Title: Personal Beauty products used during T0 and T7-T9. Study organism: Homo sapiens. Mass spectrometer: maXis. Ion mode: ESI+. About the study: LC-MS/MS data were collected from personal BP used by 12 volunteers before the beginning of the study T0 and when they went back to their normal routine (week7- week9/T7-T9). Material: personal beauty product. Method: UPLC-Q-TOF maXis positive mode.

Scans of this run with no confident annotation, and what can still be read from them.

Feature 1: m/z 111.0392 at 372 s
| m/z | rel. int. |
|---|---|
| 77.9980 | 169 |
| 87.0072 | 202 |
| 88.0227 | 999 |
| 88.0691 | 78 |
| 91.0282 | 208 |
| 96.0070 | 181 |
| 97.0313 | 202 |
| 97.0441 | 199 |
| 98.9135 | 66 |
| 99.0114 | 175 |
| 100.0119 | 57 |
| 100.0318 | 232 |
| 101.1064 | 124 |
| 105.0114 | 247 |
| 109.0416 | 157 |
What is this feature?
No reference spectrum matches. Formula: undetermined.

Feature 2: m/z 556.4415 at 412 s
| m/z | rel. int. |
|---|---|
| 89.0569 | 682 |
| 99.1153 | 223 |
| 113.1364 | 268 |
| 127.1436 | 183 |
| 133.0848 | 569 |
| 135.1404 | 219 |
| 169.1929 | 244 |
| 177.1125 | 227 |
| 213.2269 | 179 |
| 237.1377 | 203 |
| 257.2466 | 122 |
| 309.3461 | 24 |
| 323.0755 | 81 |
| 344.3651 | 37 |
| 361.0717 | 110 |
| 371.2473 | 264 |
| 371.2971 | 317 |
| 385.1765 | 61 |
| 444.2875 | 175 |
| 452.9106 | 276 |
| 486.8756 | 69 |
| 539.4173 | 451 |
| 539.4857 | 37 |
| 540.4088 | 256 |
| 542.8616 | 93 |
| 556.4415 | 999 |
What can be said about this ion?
Best ion formula, uncertain: C28H62NO9+.

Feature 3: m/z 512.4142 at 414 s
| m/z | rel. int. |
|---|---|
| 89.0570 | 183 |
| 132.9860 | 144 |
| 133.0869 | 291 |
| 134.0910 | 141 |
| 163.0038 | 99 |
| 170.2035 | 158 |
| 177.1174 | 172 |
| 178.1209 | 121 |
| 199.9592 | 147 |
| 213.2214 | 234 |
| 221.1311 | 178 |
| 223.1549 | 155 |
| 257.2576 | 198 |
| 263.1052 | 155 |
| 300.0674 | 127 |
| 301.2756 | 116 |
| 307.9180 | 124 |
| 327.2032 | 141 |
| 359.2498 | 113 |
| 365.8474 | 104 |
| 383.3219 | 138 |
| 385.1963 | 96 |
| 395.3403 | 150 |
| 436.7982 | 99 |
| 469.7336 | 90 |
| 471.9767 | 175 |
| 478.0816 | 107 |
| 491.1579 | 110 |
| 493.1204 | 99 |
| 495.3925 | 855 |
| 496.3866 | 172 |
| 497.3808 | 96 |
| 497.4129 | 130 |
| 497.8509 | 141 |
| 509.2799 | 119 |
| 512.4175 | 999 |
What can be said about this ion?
The ion is C26H58NO8+. This scan alone may not settle the call.

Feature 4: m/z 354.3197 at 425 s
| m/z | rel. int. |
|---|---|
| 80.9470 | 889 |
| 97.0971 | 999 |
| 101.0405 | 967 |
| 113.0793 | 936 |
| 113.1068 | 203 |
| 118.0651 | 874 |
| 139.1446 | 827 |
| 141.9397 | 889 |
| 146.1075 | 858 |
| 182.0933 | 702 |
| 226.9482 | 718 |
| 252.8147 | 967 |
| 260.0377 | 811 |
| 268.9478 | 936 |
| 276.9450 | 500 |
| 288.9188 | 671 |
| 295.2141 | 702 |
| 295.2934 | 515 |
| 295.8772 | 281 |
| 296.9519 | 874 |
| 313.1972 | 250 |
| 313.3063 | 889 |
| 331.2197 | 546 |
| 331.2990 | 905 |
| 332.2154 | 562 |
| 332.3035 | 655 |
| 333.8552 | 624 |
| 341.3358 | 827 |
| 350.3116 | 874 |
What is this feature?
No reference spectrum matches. Formula: undetermined.

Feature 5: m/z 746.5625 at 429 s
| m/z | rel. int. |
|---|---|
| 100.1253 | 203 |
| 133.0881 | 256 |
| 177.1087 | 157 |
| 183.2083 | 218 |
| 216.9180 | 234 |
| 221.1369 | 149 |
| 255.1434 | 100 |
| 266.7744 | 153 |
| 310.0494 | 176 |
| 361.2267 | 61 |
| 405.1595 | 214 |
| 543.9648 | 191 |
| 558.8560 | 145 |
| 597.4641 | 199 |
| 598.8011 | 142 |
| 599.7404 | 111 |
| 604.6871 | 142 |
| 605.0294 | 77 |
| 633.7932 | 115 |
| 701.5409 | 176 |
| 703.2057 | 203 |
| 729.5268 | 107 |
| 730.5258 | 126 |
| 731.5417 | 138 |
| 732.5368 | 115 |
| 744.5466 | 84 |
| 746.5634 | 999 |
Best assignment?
Best ion formula, uncertain: C37H80NO13+.

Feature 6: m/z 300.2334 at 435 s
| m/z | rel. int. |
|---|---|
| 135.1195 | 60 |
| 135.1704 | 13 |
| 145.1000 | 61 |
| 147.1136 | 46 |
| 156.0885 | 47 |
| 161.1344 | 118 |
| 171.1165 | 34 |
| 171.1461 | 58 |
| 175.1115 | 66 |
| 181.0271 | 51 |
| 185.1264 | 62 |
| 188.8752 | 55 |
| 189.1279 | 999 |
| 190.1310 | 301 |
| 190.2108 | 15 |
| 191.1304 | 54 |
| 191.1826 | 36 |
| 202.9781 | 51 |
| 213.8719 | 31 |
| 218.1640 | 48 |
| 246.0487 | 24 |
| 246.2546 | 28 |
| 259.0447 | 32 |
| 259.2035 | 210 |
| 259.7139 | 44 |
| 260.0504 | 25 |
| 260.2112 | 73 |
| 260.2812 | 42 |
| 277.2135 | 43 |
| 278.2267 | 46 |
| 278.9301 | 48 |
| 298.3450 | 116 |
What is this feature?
Best ion formula, uncertain: C20H30NO+. Another ion of the same compound would help confirm this. (p = 0.67).
Peak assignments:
  145.1000 C11H13+
  175.1115 C12H15O+
  189.1279 C13H17O+
  259.2035 C18H27O+ (C2H3N lost)

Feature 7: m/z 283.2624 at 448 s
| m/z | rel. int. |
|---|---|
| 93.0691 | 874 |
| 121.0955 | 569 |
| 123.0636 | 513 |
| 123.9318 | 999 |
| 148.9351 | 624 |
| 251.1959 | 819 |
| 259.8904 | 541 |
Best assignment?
Best ion formula, uncertain: C18H35O2+. Another ion of the same compound would help confirm this. Much of the strong signal is not assigned to this ion.

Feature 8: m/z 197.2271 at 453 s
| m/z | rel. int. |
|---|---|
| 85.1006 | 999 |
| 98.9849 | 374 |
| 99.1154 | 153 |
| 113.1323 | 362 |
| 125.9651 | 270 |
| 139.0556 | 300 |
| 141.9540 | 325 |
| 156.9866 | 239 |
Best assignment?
Best ion formula, uncertain: C14H29+. (p = 0.79).
Peak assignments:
  85.1006 C6H13+
  99.1154 C7H15+ (C7H14 lost)
  113.1323 C8H17+ (C6H12 lost)

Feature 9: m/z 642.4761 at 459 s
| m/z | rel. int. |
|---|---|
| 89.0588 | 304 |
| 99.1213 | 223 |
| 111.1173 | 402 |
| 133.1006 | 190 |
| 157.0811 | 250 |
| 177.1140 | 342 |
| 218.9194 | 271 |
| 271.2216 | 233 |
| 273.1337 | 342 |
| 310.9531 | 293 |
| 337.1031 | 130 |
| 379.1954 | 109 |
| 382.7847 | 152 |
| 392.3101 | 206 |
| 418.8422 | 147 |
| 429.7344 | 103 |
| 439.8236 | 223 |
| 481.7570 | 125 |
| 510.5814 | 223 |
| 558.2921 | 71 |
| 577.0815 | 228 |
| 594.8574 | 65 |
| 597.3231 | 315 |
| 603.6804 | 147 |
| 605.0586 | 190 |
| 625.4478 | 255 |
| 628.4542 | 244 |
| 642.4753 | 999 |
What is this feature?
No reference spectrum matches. Formula: undetermined. Neutral losses: NH3 to 625.4478.

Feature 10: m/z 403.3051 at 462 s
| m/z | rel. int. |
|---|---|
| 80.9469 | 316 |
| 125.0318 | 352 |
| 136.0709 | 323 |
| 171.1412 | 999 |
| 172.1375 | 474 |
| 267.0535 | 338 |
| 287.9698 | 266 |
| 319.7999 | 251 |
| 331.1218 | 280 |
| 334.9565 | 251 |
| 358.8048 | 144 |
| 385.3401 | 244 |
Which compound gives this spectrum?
Best ion formula, uncertain: C22H43O6+. This scan alone may not settle the call. Much of the strong signal is not assigned to this ion.

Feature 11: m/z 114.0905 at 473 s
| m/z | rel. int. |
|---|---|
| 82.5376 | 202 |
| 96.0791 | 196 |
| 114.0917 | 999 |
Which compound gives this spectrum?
Best ion formula, uncertain: C6H12NO+. This scan alone may not settle the call.

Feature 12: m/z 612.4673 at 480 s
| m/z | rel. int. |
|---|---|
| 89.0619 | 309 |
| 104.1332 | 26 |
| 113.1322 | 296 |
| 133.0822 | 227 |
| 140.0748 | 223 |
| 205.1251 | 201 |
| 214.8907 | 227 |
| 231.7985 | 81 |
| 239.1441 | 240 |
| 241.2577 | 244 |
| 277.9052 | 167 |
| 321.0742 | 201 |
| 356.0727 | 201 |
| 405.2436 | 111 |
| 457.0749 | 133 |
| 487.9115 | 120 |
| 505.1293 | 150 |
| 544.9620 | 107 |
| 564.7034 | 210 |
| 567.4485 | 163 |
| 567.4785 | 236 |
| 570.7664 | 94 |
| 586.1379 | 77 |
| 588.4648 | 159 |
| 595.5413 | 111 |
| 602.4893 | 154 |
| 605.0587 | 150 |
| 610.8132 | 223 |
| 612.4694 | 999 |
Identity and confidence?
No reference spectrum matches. Formula: undetermined. Neutral losses: CH3NO to 567.4485.

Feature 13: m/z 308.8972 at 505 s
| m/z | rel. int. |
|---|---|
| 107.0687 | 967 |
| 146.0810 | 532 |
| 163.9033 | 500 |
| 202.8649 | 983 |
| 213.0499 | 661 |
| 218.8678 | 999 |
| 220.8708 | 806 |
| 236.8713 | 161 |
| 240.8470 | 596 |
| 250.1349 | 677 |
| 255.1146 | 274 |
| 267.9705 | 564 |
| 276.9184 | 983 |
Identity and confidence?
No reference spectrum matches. Formula: undetermined.

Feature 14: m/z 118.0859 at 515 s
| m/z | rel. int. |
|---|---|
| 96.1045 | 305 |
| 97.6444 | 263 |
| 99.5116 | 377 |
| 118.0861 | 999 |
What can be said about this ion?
Best ion formula, uncertain: C5H12NO2+. Possibly formed in the source.

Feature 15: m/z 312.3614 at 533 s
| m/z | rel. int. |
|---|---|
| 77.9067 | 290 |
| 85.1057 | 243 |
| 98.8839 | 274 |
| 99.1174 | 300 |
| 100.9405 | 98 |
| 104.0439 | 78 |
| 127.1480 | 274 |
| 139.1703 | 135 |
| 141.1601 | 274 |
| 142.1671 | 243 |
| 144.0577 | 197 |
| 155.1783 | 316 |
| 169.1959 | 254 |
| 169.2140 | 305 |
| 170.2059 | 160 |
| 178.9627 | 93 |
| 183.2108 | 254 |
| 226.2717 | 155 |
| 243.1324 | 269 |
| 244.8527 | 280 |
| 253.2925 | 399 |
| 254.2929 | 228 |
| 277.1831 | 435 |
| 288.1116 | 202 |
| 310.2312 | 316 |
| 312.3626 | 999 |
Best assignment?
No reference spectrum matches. Formula: undetermined.
